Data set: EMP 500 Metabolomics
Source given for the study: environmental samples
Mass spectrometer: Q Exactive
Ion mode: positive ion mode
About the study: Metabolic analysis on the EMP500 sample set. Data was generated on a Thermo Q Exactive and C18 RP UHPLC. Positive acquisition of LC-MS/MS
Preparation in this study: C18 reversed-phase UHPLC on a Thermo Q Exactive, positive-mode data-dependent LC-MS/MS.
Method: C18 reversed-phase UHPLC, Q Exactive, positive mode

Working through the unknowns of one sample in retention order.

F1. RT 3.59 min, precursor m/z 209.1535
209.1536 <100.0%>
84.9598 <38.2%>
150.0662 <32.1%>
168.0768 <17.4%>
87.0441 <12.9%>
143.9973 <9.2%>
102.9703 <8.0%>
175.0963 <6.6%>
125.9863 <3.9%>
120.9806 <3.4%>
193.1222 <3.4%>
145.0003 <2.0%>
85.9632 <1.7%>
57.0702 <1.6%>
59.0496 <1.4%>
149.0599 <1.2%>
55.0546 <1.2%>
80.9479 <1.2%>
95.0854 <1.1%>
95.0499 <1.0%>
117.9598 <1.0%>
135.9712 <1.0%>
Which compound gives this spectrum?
Ion formula C13H21O2+; adduct and structure open. This scan alone may not settle the call.

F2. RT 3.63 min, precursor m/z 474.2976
104.1069 <100.0%> [C5H14NO+]
474.2975 <12.4%> [C24H45NO6P+ (precursor)]
86.0965 <11.5%> [C5H12N+]
184.0737 <11.3%> [C5H15NO4P+]
149.0597 <10.0%> [C9H9O2+]
125.0002 <6.7%> [C2H6O4P+]
87.0443 <5.8%> [C4H7O2+]
60.0814 <4.6%> [C3H10N+]
393.2073 <1.9%>
109.0650 <1.8%>
161.0965 <1.8%>
95.0855 <1.7%>
89.0596 <1.5%>
189.0924 <1.3%>
158.0724 <1.3%>
95.0493 <1.3%>
105.1105 <1.2%>
177.1127 <1.2%>
93.0701 <1.2%>
105.0702 <1.2%>
130.9628 <1.2%>
405.6606 <1.2%>
Which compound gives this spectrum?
Tentative composition C24H45NO6P+. (p = 0.74)

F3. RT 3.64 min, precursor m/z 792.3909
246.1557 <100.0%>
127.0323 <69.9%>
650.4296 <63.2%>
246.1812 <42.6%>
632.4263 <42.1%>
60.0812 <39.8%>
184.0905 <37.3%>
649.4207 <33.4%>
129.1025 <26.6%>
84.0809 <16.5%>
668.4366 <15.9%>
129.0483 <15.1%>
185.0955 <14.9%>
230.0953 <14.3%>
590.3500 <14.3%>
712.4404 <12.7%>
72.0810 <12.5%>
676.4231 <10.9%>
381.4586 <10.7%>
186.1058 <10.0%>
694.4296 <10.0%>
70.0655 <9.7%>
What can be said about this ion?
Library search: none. No confident formula. Low-mass fragments fit 129.1025 C6H13N2O+, 84.0809 C5H10N+, 72.0810 C4H10N+, 70.0655 C4H8N+, 60.0812 C3H10N+. Often a marker: 84.0809 (lysine or pipecolate immonium); isomers are possible.

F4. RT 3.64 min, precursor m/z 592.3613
184.0733 <100.0%> [C5H15NO4P+]
104.1069 <86.0%> [C5H14NO+]
86.0965 <18.0%> [C5H12N+]
574.3519 <15.5%> [C29H53NO8P+ (loss of H2O)]
125.0000 <3.2%>
318.2998 <3.0%>
446.7503 <2.9%>
60.0813 <2.7%>
86.0741 <2.2%>
Which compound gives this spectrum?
Tentative composition C29H55NO9P+. (p = 0.60)

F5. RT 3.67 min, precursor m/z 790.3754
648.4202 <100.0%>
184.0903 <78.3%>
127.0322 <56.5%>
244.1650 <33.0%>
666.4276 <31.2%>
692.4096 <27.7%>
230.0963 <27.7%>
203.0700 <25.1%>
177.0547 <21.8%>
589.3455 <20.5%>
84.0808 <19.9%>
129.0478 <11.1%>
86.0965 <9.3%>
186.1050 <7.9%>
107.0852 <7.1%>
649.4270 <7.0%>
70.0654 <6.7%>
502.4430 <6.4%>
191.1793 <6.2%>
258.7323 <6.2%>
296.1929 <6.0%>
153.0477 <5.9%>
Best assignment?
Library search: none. No confident formula. Low-mass fragments fit 107.0852 C8H11+, 86.0965 C5H12N+, 84.0808 C5H10N+, 70.0654 C4H8N+. Often a marker: 84.0808 (lysine or pipecolate immonium); isomers are possible.

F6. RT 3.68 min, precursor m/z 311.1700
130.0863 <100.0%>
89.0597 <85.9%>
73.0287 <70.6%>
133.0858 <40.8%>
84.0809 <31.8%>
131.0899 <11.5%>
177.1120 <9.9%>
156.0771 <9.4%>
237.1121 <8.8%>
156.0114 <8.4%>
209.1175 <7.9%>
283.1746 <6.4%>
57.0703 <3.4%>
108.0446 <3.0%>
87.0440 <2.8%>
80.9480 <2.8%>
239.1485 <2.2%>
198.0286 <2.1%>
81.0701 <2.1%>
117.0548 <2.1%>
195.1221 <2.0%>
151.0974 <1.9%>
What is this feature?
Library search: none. No confident formula. Low-mass fragments fit 130.0863 C6H12NO2+, 89.0597 C4H9O2+, 84.0809 C5H10N+, 73.0287 C3H5O2+. Often a marker: 89.0597 (polyethylene glycol unit), 84.0809 (lysine or pipecolate immonium); isomers are possible.

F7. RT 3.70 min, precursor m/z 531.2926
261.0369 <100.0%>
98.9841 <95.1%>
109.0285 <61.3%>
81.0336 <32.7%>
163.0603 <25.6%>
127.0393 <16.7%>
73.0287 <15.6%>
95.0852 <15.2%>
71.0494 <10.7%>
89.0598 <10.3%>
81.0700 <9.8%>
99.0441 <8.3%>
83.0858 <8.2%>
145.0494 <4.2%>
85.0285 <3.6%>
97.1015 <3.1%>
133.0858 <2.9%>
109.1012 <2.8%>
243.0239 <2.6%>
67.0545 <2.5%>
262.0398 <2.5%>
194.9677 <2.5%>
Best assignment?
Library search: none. Formula candidates: C28H44NaO8+ (score 0.24, explains 100%). Low-mass fragments fit 127.0393 C6H7O3+, 109.0285 C6H5O2+, 99.0441 C5H7O2+, 95.0852 C7H11+, 89.0598 C4H9O2+, 83.0858 C6H11+, 81.0700 C6H9+, 81.0336 C5H5O+, 73.0287 C3H5O2+, 71.0494 C4H7O+.

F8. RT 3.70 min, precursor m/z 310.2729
130.0862 <100.0%> [C6H12NO2+]
84.0808 <20.9%> [C5H10N+]
89.0596 <18.1%>
73.0286 <15.6%> [C3H5O2+]
133.0859 <8.9%>
131.0894 <2.7%>
156.0114 <2.0%>
283.1747 <2.0%>
156.0773 <1.9%>
80.9477 <1.8%>
310.2740 <1.1%> [C19H36NO2+ (precursor)]
What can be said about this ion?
Tentative composition C19H36NO2+. (p = 0.89)

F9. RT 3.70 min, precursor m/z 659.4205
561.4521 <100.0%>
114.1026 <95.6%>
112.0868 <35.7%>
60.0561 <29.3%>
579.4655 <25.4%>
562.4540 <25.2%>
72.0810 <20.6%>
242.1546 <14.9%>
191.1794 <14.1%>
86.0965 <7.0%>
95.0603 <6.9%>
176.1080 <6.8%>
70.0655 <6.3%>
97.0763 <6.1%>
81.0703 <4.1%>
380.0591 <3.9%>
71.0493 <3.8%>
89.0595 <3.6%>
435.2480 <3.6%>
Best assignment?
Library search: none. No confident formula. Losses from the precursor: SO3 to 579.4655. Low-mass fragments fit 112.0868 C5H10N3+, 97.0763 C5H9N2+, 95.0603 C5H7N2+, 86.0965 C5H12N+, 72.0810 C4H10N+, 70.0655 C4H8N+.

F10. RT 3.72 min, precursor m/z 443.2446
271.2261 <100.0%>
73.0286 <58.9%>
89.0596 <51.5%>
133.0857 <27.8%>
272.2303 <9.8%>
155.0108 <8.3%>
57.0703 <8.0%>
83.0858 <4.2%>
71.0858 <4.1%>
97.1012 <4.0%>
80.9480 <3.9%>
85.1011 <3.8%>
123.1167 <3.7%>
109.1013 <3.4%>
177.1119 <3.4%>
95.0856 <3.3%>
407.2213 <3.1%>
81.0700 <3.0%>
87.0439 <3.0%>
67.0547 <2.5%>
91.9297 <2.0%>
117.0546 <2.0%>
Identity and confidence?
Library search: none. Formula candidates: C23H39O6S+ (score 0.17, explains 85%). Low-mass fragments fit 89.0596 C4H9O2+, 73.0286 C3H5O2+, 57.0703 C4H9+. Often a marker: 89.0596 (polyethylene glycol unit); isomers are possible.

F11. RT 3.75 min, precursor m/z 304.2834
304.2863 <100.0%> [C17H38NO3+ (precursor)]
256.2632 <49.4%> [C16H34NO+ (loss of CH4O2)]
91.0542 <46.8%> [C7H7+]
287.2036 <29.8%>
58.0656 <21.4%> [C3H8N+]
212.2375 <21.2%> [C14H30N+ (loss of C3H8O3)]
74.0602 <14.1%> [C3H8NO+]
88.0757 <8.4%> [C4H10NO+]
122.0809 <7.3%> [C4H12NO3+]
69.0702 <5.5%> [C5H9+]
57.0704 <5.3%> [C4H9+]
72.0808 <5.2%> [C4H10N+]
93.0697 <5.1%> [C7H9+]
95.0856 <5.1%> [C7H11+]
118.0866 <4.6%> [C5H12NO2+]
84.9596 <4.6%>
81.0700 <4.1%> [C6H9+]
113.0597 <3.7%> [C6H9O2+]
78.8801 <3.7%>
71.0859 <3.6%> [C5H11+]
182.0092 <3.4%>
109.1018 <3.2%> [C8H13+]
Annotation?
[M+H]+ of C17H37NO3; a weak lead is N,N-bis(2-hydroxyethyl)tridecan-1-amine oxide, CCCCCCCCCCCCC[N+]([O-])(CCO)CCO or something close to it. Likely class: Organonitrogen compounds. (p = 0.64).
Possible structures for C17H37NO3 [M+H]+ (probability): N,N-bis(2-hydroxyethyl)tridecan-1-amine oxide, CCCCCCCCCCCCC[N+]([O-])(CCO)CCO 64%; other 36%

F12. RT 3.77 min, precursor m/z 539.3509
459.3951 <100.0%> [C29H51N2O2+ (loss of SO3)]
442.3681 <16.2%> [C29H48NO2+ (loss of H3NO3S)]
424.3586 <13.6%> [C26H50NOS+]
460.3974 <13.5%>
441.3850 <13.2%> [C29H49N2O+ (loss of H2O4S)]
72.0813 <3.4%>
401.9590 <3.3%>
70.0655 <3.3%>
150.0896 <3.0%>
113.0200 <2.8%>
247.7815 <2.7%>
Identity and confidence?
Likely formula C29H50N2O5S ([M+H]+, ion C29H51N2O5S+). (p = 0.71)

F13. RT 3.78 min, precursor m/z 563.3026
189.0909 <100.0%> [C12H13O2+]
163.0753 <95.6%> [C10H11O2+]
109.1012 <67.3%> [C8H13+]
123.0440 <62.3%> [C7H7O2+]
161.0596 <54.1%> [C10H9O2+]
81.0700 <47.3%> [C6H9+]
95.0855 <43.6%> [C7H11+]
137.1324 <34.7%> [C10H17+]
123.1166 <32.3%> [C9H15+]
149.0597 <27.5%> [C9H9O2+]
177.1636 <25.9%> [C13H21+]
121.1011 <25.1%> [C9H13+]
163.1480 <23.5%> [C12H19+]
203.1062 <23.1%> [C13H15O2+]
175.0751 <22.3%> [C11H11O2+]
191.1793 <21.4%> [C14H23+]
465.3328 <18.7%>
189.1634 <17.7%> [C14H21+]
119.0854 <17.2%> [C9H11+]
482.3730 <17.0%>
135.1168 <16.7%> [C10H15+]
483.3773 <16.0%>
Which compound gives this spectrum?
Likely formula C31H46O7S ([M+H]+, ion C31H47O7S+). (p = 0.76)

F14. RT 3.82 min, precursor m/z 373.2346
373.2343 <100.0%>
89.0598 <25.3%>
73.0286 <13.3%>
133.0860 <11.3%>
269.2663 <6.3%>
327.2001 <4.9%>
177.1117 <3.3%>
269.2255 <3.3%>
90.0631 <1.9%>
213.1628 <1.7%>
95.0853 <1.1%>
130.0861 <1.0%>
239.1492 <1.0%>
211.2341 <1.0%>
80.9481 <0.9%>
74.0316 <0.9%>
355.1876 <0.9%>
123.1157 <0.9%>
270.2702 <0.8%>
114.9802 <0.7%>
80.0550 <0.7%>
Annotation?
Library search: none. No confident formula. Low-mass fragments fit 133.0860 C6H13O3+, 89.0598 C4H9O2+, 73.0286 C3H5O2+. Often a marker: 133.0860 (polyethylene glycol unit), 89.0598 (polyethylene glycol unit); isomers are possible.

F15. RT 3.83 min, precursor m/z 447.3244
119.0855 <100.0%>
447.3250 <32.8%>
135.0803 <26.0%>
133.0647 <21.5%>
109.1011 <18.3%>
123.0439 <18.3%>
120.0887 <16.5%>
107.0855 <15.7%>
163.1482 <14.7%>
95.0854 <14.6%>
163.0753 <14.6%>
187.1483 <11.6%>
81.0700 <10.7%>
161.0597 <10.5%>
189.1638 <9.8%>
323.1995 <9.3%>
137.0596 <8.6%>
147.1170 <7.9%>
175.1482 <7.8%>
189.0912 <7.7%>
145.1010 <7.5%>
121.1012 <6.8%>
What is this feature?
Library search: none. Formula candidates: C31H43O2+ (score 0.79, explains 95%). If C31H43O2+: main product ions: 323.1995 C22H27O2+, 189.1638 C14H21+, 189.0912 C12H13O2+, 187.1483 C14H19+, 175.1482 C13H19+, 163.1482 C12H19+, 163.0753 C10H11O2+, 161.0597 C10H9O2+, 147.1170 C11H15+, 145.1010 C11H13+, 137.0596 C8H9O2+, 135.0803 C9H11O+, 133.0647 C9H9O+, 123.0439 C7H7O2+, 121.1012 C9H13+, 119.0855 C9H11+, 109.1011 C8H13+, 107.0855 C8H11+, 95.0854 C7H11+, 81.0700 C6H9+.

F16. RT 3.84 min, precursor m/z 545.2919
123.0440 <100.0%> [C7H7O2+]
163.0753 <89.8%> [C10H11O2+]
119.0854 <65.2%> [C9H11+]
447.3242 <61.1%> [C31H43O2+ (loss of H2O4S)]
95.0855 <51.7%> [C7H11+]
189.1636 <48.3%> [C14H21+]
161.0598 <46.2%> [C10H9O2+]
109.1011 <45.5%> [C8H13+]
189.0910 <41.2%> [C12H13O2+]
147.1167 <33.8%> [C11H15+]
81.0700 <33.3%> [C6H9+]
133.1008 <27.4%> [C10H13+]
149.0598 <26.5%> [C9H9O2+]
107.0853 <26.5%> [C8H11+]
163.1483 <26.1%> [C12H19+]
121.1012 <25.7%> [C9H13+]
243.1376 <25.0%> [C16H19O2+]
123.1166 <24.3%> [C9H15+]
161.1326 <24.0%> [C12H17+]
159.1168 <23.0%> [C12H15+]
135.1172 <22.9%> [C10H15+]
203.1795 <21.6%> [C15H23+]
Best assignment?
Tentative composition C31H45O6S+. This ion alone may not settle the call. (p = 0.72)

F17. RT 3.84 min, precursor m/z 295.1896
133.0647 <100.0%> [C9H9O+]
85.0285 <25.8%> [C4H5O2+]
221.1172 <25.1%> [C13H17O3+ (loss of C4H10O)]
73.0286 <21.3%> [C3H5O2+]
87.0439 <13.1%> [C4H7O2+]
101.0232 <12.3%> [C4H5O3+]
57.0703 <6.3%> [C4H9+]
133.0856 <5.9%>
97.0282 <5.8%> [C5H5O2+]
175.1118 <4.5%> [C12H15O+]
193.1214 <4.4%> [C12H17O2+]
151.0760 <4.4%> [C9H11O2+]
239.1283 <4.3%> [C13H19O4+ (loss of C4H8)]
139.1119 <4.1%> [C9H15O+]
133.1013 <3.9%>
230.8817 <3.7%>
127.0391 <3.6%>
161.0958 <3.5%>
89.0597 <3.4%>
Annotation?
Likely formula C17H26O4 ([M+H]+, ion C17H27O4+). (p = 0.79)

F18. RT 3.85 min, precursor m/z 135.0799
107.0855 <100.0%> [C8H11+ (loss of CO)]
135.0804 <29.6%> [C9H11O+ (precursor)]
105.0697 <13.1%> [C8H9+ (loss of CH2O)]
91.0544 <11.9%> [C7H7+ (loss of C2H4O)]
71.0294 <9.7%>
109.0650 <9.4%> [C7H9O+ (loss of C2H2)]
108.0888 <7.4%>
73.0286 <6.5%>
79.0545 <4.7%> [C6H7+ (loss of C3H4O)]
107.0490 <2.5%>
119.0604 <2.3%>
109.0759 <2.1%>
116.0705 <2.1%>
91.0006 <2.0%>
57.0339 <1.9%>
93.0702 <1.8%>
117.0700 <1.6%>
74.0237 <1.5%>
56.0500 <1.5%>
80.0346 <1.4%>
91.0229 <1.4%>
88.0396 <1.3%>
What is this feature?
Likely formula C9H10O ([M+H]+, ion C9H11O+). Likely class: Benzene and substituted derivatives. (p = 0.86).
Possible structures for C9H10O [M+H]+ (probability): 3,4-Dimethylbenzaldehyde, Cc1ccc(C=O)cc1C 15%; 2,4-Dimethylbenzaldehyde, Cc1ccc(C=O)c(C)c1 7%; 3,5-Dimethylbenzaldehyde, Cc1cc(C)cc(C=O)c1 4%; other 74%

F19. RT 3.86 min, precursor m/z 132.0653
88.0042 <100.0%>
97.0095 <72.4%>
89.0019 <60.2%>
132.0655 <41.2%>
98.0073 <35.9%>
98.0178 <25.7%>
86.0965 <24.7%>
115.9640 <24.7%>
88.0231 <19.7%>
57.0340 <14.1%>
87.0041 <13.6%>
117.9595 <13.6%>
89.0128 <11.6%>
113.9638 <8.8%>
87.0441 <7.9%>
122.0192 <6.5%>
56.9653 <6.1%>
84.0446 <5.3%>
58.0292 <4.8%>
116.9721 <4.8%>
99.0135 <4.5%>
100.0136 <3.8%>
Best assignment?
Tentative composition C5H10NO3+. The call may need more than this one scan. Some main peaks are unassigned, so the spectrum may be mixed.

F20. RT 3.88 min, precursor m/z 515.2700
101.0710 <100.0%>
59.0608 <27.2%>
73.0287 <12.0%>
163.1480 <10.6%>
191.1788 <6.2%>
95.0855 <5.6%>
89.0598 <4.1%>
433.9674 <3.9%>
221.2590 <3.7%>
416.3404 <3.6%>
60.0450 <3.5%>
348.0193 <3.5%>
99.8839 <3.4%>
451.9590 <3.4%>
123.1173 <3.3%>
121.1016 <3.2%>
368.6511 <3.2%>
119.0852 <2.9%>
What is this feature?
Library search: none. Formula candidates: C23H39N4O9+ (score 0.11, explains 73%). Low-mass fragments fit 163.1480 C12H19+, 101.0710 C4H9N2O+, 95.0855 C7H11+, 73.0287 C3H5O2+, 59.0608 C2H7N2+.

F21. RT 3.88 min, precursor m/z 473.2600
104.0705 <100.0%>
59.0608 <52.3%>
81.0699 <30.4%> [C6H9+]
123.1167 <24.3%> [C9H15+]
109.1013 <24.2%> [C8H13+]
121.1010 <23.0%> [C9H13+]
95.0854 <22.8%> [C7H11+]
357.2784 <15.6%>
69.0701 <14.6%> [C5H9+]
135.1169 <14.0%> [C10H15+]
83.0856 <14.0%> [C6H11+]
107.0855 <13.9%> [C8H11+]
163.1484 <7.5%> [C12H19+]
319.2630 <7.4%> [C21H35O2+]
93.0698 <7.3%> [C7H9+]
71.0494 <7.2%> [C4H7O+]
289.2168 <7.1%> [C19H29O2+]
149.1326 <6.6%> [C11H17+]
119.0855 <6.0%> [C9H11+]
167.1070 <5.6%> [C10H15O2+]
67.0544 <5.3%> [C5H7+]
56.0500 <5.3%>
Which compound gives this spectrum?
Tentative composition C22H43NaO7P+. This ion alone may not settle the call. (p = 0.62)

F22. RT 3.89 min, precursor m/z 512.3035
414.3364 <100.0%> [C27H44NO2+ (loss of H2O4S)]
191.1794 <72.6%> [C14H23+]
432.3466 <57.5%> [C27H46NO3+ (loss of SO3)]
222.1488 <48.2%> [C13H20NO2+]
266.2111 <46.2%> [C16H28NO2+]
95.0854 <44.0%> [C7H11+]
163.1482 <38.4%> [C12H19+]
140.0706 <36.4%> [C7H10NO2+]
149.1322 <33.8%> [C11H17+]
135.1163 <31.5%> [C10H15+]
109.1012 <27.9%> [C8H13+]
81.0700 <21.0%> [C6H9+]
121.1010 <20.9%> [C9H13+]
107.0854 <20.6%> [C8H11+]
290.2104 <17.3%> [C18H28NO2+]
304.2271 <15.8%> [C19H30NO2+]
512.3018 <15.8%> [C27H46NO6S+ (precursor)]
415.3393 <15.2%>
224.1645 <14.9%> [C13H22NO2+]
252.1955 <14.9%> [C15H26NO2+]
210.1494 <14.4%> [C12H20NO2+]
104.1068 <14.2%> [C5H14NO+]
Identity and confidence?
Tentative composition C27H46NO6S+. (p = 0.59)
